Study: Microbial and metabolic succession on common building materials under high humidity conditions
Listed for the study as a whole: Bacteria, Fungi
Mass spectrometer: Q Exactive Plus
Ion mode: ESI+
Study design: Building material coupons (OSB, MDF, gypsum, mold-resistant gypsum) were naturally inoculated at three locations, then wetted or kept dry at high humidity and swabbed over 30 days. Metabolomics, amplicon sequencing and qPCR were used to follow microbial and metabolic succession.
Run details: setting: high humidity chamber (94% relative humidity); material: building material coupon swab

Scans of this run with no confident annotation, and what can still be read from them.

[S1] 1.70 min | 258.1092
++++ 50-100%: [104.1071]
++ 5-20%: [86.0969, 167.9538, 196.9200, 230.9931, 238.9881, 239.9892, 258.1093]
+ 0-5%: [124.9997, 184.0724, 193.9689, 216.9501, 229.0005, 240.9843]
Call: The ion is C8H21NO6P+. Likely class: Glycerophospholipids. A better scan would help confirm this. (p = 0.96).
Annotated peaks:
m/z 86.0969 C5H12N+ (loss of C3H9O6P)
m/z 104.1071 C5H14NO+ (loss of C3H7O5P)
m/z 124.9997 C2H6O4P+ (loss of C6H15NO2)
m/z 258.1093 precursor

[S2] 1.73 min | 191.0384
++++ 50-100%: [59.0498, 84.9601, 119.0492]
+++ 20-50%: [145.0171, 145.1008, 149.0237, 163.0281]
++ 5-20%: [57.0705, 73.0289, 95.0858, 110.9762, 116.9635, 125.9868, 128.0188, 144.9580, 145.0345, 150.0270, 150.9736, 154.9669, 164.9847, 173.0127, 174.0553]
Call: Fragments with one fitting formula: 95.0858 C7H11+, 73.0289 C3H5O2+, 59.0498 C3H7O+, 57.0705 C4H9+.

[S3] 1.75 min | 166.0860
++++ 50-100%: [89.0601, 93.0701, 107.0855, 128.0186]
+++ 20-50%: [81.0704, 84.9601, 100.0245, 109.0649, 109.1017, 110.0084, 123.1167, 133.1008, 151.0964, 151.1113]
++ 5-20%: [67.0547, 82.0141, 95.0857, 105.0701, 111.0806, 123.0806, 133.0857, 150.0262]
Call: The ion is C9H12NO2+. Much of the strong signal is not assigned to this ion.

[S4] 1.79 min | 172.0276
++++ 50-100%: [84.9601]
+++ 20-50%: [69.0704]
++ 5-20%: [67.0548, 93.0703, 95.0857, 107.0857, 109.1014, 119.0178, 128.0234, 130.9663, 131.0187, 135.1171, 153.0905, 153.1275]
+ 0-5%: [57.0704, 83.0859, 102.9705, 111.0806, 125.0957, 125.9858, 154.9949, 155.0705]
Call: Fragments with one fitting formula: 93.0703 C7H9+, 67.0548 C5H7+.

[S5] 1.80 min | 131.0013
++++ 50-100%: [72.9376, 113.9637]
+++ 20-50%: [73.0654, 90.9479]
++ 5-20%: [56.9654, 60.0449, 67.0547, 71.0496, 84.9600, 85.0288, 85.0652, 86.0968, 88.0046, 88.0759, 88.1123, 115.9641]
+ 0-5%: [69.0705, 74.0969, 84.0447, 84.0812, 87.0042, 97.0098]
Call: Not annotated.

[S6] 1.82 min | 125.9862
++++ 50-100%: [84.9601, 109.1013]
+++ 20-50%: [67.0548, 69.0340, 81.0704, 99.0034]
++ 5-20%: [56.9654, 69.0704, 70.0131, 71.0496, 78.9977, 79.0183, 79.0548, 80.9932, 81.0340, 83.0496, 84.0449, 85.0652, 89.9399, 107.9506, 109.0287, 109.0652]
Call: Fragments with one fitting formula: 79.0183 C5H3O+.

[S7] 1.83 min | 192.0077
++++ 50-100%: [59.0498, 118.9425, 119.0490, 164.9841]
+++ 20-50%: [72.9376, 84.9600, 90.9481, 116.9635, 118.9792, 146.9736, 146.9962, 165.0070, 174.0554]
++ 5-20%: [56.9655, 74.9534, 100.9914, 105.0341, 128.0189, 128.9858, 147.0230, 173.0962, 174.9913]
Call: Likely inorganic or metal-containing ion. (p = 0.80)

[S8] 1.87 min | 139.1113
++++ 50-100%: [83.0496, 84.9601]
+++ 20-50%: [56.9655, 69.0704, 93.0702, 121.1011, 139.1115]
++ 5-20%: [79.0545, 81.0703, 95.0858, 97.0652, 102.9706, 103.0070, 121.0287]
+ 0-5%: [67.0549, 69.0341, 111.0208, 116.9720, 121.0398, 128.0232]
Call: The ion is C9H15O+. (p = 1.00).
Annotated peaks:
m/z 69.0704 C5H9+ (loss of C4H6O)
m/z 79.0545 C6H7+ (loss of C3H8O)
m/z 81.0703 C6H9+ (loss of C3H6O)
m/z 83.0496 C5H7O+ (loss of C4H8)
m/z 93.0702 C7H9+ (loss of C2H6O)
m/z 95.0858 C7H11+ (loss of C2H4O)
m/z 97.0652 C6H9O+ (loss of C3H6)
m/z 121.1011 C9H13+ (loss of H2O)
m/z 139.1115 precursor
Chance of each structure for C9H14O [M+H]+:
Trans,cis-2,6-Nonadienal, CCC=CCCC=CC=O (0.14)
7-methyloct-6-en-1-yn-3-ol, C#CC(O)CCC=C(C)C (0.05)
CC(C)C1C=CC(=O)CC1 (0.05)
not listed (0.76)

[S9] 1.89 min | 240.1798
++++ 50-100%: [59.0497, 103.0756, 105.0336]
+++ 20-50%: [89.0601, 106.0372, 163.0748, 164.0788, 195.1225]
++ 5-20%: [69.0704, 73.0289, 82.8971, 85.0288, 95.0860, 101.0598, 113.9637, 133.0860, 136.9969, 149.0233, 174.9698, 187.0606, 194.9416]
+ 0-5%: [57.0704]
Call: The ion is C10H26NO5+.

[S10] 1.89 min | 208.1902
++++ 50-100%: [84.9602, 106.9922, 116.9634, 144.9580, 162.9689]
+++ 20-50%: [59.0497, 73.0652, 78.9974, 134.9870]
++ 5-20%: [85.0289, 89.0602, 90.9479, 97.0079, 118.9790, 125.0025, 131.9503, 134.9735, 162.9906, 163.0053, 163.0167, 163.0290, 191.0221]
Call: Best ion formula, uncertain: C10H26NO3+. A better scan would help confirm this. Much of the strong signal is not assigned to this ion.

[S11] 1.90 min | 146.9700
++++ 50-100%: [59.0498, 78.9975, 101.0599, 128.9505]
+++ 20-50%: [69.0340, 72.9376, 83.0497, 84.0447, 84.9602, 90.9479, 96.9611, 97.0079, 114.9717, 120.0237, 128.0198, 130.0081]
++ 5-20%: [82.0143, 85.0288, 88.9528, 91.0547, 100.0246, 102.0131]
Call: No confident match or formula.

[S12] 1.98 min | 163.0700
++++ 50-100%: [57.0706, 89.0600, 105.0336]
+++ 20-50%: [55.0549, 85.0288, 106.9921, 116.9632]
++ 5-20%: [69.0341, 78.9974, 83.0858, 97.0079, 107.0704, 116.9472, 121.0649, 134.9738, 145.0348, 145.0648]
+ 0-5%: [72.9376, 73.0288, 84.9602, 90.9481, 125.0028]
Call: Fragments with one fitting formula: 107.0704 C4H11O3+, 89.0600 C4H9O2+, 85.0288 C4H5O2+. Commonly read as 89.0600 (polyethylene glycol unit), though other structures fit.

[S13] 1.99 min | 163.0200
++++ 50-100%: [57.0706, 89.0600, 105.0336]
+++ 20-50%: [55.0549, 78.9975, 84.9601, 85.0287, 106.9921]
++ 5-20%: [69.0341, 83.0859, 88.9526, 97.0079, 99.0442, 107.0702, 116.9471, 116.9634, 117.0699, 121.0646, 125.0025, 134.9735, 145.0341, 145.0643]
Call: Unknown.

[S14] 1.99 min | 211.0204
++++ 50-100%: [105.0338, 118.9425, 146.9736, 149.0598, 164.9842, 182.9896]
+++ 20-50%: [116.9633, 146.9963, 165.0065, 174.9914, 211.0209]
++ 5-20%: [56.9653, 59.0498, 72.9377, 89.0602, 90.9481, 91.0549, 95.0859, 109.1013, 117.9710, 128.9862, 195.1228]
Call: Best ion formula, uncertain: C7H8NaO6+. Another ion of the same compound would help confirm this. Much of the strong signal is not assigned to this ion.

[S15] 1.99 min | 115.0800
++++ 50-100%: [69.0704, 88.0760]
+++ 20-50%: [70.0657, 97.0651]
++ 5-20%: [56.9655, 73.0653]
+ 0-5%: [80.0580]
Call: No annotation.

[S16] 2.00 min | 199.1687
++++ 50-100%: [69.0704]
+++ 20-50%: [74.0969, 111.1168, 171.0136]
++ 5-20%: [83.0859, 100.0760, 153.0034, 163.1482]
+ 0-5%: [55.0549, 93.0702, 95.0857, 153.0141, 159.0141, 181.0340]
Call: Likely formula C12H22O2 ([M+H]+, ion C12H23O2+). (p = 0.87).
Annotated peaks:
m/z 55.0549 C4H7+ (loss of C8H16O2)
m/z 69.0704 C5H9+ (loss of C7H14O2)
m/z 83.0859 C6H11+ (loss of C6H12O2)
m/z 93.0702 C7H9+ (loss of C5H14O2)
m/z 95.0857 C7H11+ (loss of C5H12O2)
m/z 111.1168 C8H15+ (loss of C4H8O2)
m/z 163.1482 C12H19+ (loss of 2 H2O)

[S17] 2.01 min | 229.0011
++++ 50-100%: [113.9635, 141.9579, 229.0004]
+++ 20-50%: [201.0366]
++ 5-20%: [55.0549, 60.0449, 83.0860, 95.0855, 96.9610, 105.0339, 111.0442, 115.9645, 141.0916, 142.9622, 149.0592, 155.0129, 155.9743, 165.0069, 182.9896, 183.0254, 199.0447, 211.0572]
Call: Unknown.

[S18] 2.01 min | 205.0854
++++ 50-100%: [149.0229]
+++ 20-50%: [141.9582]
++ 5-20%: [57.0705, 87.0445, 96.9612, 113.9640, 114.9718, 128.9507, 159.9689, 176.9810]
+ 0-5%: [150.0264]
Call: [M+H-H2O]+ of C12H14O4, probably Monobutyl phthalate, CCCCOC(=O)c1ccccc1C(=O)O. Likely class: Benzene and substituted derivatives. (p = 0.76).
Annotated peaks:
m/z 57.0705 C4H9+ (loss of C8H4O3)
m/z 87.0445 C4H7O2+ (loss of C8H6O)
m/z 149.0229 C8H5O3+ (loss of C4H8)
Chance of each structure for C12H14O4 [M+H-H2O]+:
Monobutyl phthalate, CCCCOC(=O)c1ccccc1C(=O)O (0.76)
not listed (0.24)

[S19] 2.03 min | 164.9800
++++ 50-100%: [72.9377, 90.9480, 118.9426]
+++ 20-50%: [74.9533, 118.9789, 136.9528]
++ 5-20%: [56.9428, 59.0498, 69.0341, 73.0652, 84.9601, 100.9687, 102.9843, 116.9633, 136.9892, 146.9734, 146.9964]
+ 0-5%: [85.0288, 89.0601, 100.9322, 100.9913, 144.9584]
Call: Likely inorganic or metal-containing ion. (p = 0.80)

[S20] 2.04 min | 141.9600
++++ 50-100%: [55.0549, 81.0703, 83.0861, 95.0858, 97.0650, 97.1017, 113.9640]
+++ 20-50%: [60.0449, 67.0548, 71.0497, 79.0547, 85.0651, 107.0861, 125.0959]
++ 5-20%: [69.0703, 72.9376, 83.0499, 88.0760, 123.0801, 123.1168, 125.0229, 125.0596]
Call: Unassigned.

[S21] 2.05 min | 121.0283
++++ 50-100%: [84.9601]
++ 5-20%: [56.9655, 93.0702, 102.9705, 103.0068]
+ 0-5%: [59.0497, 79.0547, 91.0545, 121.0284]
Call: Best ion formula, uncertain: C7H5O2+. Possibly formed in the source. Much of the strong signal is not assigned to this ion.

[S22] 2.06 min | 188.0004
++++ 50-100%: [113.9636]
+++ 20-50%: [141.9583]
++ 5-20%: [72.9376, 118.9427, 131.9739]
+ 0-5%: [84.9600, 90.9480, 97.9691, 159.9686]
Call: Likely inorganic or metal-containing ion. (p = 0.80)
